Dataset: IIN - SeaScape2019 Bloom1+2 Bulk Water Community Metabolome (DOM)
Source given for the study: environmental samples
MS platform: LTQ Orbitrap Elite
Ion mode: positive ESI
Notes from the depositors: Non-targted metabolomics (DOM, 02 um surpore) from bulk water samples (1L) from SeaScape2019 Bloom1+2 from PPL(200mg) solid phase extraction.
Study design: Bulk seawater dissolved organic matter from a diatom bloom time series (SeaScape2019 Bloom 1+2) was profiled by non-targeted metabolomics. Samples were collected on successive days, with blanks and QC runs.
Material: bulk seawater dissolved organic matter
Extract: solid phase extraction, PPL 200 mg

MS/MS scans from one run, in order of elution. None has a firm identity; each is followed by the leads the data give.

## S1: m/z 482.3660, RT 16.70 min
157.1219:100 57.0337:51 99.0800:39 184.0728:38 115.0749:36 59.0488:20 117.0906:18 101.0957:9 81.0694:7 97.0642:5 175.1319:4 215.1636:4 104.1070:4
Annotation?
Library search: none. Candidate ion formulas, none certain: C24H52NO8+ (90% of fragment height). If right, neutral C24H48O8, [M+NH4]+. Assuming C24H52NO8+: fragments: 157.1219 C9H17O2+, 99.0800 C6H11O+, 57.0337 C3H5O+.

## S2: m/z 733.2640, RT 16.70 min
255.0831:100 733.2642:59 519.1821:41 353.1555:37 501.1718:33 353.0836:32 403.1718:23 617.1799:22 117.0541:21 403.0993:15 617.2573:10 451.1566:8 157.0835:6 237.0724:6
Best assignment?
Assigned ions: 353.1555 C16H26NaO7+, 255.0831 C10H16NaO6+. Likely formula C34H46O16 ([M+Na]+, ion C34H46NaO16+). Class: Carboxylic acids and derivatives. Confidence 0.82.

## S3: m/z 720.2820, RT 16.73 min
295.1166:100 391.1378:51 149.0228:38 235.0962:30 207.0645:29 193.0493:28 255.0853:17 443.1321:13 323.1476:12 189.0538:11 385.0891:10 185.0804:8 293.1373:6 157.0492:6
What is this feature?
Fragment formulas: 391.1378 C20H23O8+, 295.1166 C15H19O6+, 235.0962 C13H15O4+, 149.0228 C8H5O3+. Likely formula C35H42O15 ([M+NH4]+, ion C35H46NO15+). Confidence 0.79.

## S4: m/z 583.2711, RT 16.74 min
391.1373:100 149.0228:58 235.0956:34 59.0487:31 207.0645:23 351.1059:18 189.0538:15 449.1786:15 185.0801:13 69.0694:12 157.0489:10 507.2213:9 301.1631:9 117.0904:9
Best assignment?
Assigned ions: 391.1373 C20H23O8+, 235.0956 C13H15O4+, 149.0228 C8H5O3+, 59.0487 C3H7O+. Tentative composition C29H43O12+. Confidence 0.51.

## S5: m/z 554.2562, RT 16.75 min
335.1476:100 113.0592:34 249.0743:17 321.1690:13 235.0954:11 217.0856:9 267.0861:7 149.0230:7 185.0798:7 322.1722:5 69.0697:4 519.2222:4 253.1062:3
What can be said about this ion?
Peaks explained: 335.1476 C18H23O6+, 321.1690 C18H25O5+, 249.0743 C13H13O5+, 113.0592 C6H9O2+. Likely formula C27H36O11 ([M+NH4]+, ion C27H40NO11+). Confidence 0.89.

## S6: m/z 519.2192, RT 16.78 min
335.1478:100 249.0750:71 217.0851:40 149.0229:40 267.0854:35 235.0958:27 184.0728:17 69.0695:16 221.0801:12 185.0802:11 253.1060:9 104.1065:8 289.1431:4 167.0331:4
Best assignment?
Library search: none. Candidate ion formulas, none certain: C27H35O10+ (94% of fragment height). By mass alone: 69.0695 C5H9+.

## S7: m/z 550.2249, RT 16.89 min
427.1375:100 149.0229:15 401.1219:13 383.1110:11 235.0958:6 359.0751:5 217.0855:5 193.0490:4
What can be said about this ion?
Assigned ions: 401.1219 C21H21O8+, 235.0958 C13H15O4+, 149.0229 C8H5O3+. Likely formula C27H32O11 ([M+NH4]+, ion C27H36NO11+). Much of the strong signal is not assigned to this ion.

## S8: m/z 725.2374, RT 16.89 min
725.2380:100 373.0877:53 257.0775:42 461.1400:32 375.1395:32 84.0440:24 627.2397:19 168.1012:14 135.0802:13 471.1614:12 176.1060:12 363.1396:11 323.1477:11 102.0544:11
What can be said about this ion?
Fragments: 461.1400 C21H26NaO10+, 375.1395 C18H24NaO7+, 373.0877 C17H18NaO8+, 363.1396 C17H24NaO7+, 257.0775 C13H14NaO4+, 135.0802 C9H11O+. Likely formula C35H42O15 ([M+Na]+, ion C35H42NaO15+). Confidence 0.78.

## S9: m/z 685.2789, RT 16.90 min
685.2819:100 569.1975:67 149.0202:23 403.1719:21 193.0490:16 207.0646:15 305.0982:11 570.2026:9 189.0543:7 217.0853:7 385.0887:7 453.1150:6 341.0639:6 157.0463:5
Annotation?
Fragments: 569.1975 C28H34NaO11+, 149.0202 C6H6NaO3+. Likely formula C34H46O13 ([M+Na]+, ion C34H46NaO13+). Confidence 0.88.

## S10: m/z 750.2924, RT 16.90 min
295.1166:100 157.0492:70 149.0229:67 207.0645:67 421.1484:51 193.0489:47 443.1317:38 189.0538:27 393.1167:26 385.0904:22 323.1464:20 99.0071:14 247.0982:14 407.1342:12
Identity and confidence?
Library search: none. Candidate ion formulas, none certain: C36H48NO16+ (100% of fragment height). If right, neutral C36H44O16, [M+NH4]+. Assuming C36H48NO16+: fragment formulas: 295.1166 C15H19O6+, 207.0645 C11H11O4+, 157.0492 C7H9O4+, 149.0229 C8H5O3+.

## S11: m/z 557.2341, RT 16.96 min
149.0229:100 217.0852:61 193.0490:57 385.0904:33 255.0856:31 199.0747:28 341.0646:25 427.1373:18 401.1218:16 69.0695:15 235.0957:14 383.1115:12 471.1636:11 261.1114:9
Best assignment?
Main product ions: 385.0904 C20H17O8+, 217.0852 C13H13O3+, 193.0490 C10H9O4+, 149.0229 C8H5O3+. Tentative composition C30H37O10+. Confidence 0.57.

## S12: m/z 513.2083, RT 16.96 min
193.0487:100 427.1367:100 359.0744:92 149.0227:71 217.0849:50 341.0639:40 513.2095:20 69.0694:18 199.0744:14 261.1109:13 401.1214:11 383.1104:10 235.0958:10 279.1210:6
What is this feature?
Peaks explained: 427.1367 C23H23O8+, 193.0487 C10H9O4+. Tentative composition C28H33O9+. Confidence 0.56.

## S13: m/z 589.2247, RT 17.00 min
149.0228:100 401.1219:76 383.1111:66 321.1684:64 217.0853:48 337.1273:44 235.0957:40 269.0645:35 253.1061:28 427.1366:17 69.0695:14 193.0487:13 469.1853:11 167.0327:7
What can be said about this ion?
Fragment formulas: 401.1219 C21H21O8+, 383.1111 C21H19O7+, 321.1684 C18H25O5+, 149.0228 C8H5O3+. Likely formula C30H36O12 ([M+H]+, ion C30H37O12+). Confidence 0.80.

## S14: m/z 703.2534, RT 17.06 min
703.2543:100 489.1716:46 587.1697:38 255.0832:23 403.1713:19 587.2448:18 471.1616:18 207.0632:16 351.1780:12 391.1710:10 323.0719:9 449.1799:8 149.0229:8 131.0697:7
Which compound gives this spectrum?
Fragments: 587.1697 C27H32NaO13+, 489.1716 C23H30NaO10+, 255.0832 C10H16NaO6+. Likely formula C33H44O15 ([M+Na]+, ion C33H44NaO15+). Confidence 0.82.

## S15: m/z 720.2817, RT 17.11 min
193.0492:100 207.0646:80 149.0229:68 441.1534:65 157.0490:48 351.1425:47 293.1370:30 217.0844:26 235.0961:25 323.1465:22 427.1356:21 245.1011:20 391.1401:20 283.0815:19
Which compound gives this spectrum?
Likely formula C35H42O15 ([M+NH4]+, ion C35H46NO15+). Confidence 0.79.

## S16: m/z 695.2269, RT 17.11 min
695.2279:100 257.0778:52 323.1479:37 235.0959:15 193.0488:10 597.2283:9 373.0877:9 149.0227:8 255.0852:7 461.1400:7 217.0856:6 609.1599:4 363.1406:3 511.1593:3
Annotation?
Peaks explained: 323.1479 C17H23O6+, 257.0778 C13H14NaO4+, 235.0959 C13H15O4+. Likely formula C34H40O14 ([M+Na]+, ion C34H40NaO14+). Confidence 0.86.

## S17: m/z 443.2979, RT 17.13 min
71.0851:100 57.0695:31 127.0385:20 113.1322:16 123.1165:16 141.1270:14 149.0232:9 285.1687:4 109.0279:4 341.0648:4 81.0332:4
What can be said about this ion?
Fragments: 127.0385 C6H7O3+, 113.1322 C8H17+, 71.0851 C5H11+, 57.0695 C4H9+. Tentative composition C24H43O7+. Confidence 0.78.

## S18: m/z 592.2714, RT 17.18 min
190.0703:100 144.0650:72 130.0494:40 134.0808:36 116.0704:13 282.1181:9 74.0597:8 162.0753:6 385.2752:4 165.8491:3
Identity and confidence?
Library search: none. Candidate ion formulas, none certain: C30H42NO11+ (82% of fragment height). Assuming C30H42NO11+: fragments: 282.1181 C10H20NO8+, 190.0703 C7H12NO5+.

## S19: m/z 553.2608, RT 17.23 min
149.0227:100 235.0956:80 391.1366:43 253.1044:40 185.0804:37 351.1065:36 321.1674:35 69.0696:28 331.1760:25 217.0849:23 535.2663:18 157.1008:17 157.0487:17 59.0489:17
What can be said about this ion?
Fragment formulas: 391.1366 C20H23O8+, 351.1065 C17H19O8+, 321.1674 C18H25O5+, 235.0956 C13H15O4+, 185.0804 C9H13O4+, 149.0227 C8H5O3+. Tentative composition C28H41O11+. Confidence 0.58.

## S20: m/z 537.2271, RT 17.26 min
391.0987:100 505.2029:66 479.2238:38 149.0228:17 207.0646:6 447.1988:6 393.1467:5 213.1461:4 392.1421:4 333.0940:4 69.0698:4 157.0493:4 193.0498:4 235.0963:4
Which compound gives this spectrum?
Tentative composition C25H38NaO11+. Confidence 0.51.

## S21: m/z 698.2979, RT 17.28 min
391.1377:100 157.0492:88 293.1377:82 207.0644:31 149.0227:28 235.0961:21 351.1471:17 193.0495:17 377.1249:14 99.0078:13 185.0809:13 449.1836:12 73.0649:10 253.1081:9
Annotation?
Peaks explained: 391.1377 C20H23O8+, 293.1377 C16H21O5+, 157.0492 C7H9O4+. Likely formula C33H44O15 ([M+NH4]+, ion C33H48NO15+). Confidence 0.78.

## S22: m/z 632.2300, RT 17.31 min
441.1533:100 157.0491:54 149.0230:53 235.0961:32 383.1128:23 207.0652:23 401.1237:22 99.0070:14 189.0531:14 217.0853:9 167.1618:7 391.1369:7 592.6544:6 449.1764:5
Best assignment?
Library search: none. Formula: undetermined. By mass alone: 157.0491 C7H9O4+, 99.0070 C4H3O3+.

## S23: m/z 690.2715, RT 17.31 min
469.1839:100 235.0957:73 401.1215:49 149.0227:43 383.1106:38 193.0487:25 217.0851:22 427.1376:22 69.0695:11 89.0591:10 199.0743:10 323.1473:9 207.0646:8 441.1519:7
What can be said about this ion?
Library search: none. Candidate ion formulas, none certain: C34H44NO14+ (100% of fragment height). If right, neutral C34H40O14, [M+NH4]+. Assuming C34H44NO14+: assigned ions: 469.1839 C26H29O8+, 401.1215 C21H21O8+, 383.1106 C21H19O7+, 235.0957 C13H15O4+, 193.0487 C10H9O4+, 149.0227 C8H5O3+.

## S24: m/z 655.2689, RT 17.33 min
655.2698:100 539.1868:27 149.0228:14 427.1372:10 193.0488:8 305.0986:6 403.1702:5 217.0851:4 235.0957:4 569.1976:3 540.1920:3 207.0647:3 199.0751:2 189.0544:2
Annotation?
Peaks explained: 539.1868 C27H32NaO10+, 427.1372 C23H23O8+, 193.0488 C10H9O4+, 149.0228 C8H5O3+. Tentative composition C33H44NaO12+. Confidence 0.65.

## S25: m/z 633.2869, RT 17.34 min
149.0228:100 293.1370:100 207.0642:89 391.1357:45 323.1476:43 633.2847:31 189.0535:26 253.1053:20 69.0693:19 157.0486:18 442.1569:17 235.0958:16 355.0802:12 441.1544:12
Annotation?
Main product ions: 391.1357 C20H23O8+, 293.1370 C16H21O5+, 207.0642 C11H11O4+, 149.0228 C8H5O3+. Tentative composition C33H45O12+. Confidence 0.58.

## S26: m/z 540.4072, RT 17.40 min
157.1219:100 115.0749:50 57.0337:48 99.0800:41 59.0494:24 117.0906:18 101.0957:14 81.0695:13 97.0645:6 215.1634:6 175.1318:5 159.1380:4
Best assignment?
Assigned ions: 157.1219 C9H17O2+, 115.0749 C6H11O2+, 57.0337 C3H5O+. Likely formula C27H54O9 ([M+NH4]+, ion C27H58NO9+). Class: Organooxygen compounds. Confidence 0.89.
Chance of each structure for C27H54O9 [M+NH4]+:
  C=CCOCC(C)OCC(C)OCC(C)OCC(C)OCC(C)OCC(C)OCC(C)OCC(C)O (in silico) 0.19
  C=CCOC(C)COC(C)COC(C)COC(C)COC(C)COC(C)COC(C)COC(C)CO (in silico) 0.03
  none of these 0.78

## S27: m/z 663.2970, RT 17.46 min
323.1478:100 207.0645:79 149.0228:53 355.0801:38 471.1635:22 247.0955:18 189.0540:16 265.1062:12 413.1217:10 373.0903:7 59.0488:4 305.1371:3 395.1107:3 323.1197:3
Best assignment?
Assigned ions: 323.1478 C17H23O6+, 207.0645 C11H11O4+. Likely formula C34H46O13 ([M+H]+, ion C34H47O13+). Class: Carboxylic acids and derivatives. Confidence 0.83.

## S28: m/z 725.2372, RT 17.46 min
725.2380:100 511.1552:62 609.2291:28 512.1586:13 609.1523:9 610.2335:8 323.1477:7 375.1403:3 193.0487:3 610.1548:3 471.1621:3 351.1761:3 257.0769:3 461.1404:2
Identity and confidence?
Tentative composition C35H42NaO15+. Confidence 0.65.

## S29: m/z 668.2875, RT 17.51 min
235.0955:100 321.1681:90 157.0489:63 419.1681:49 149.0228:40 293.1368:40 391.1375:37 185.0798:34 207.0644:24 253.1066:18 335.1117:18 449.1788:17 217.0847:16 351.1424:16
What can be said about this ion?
Tentative composition C32H46NO14+. This ion alone may not settle the call. Confidence 0.85.
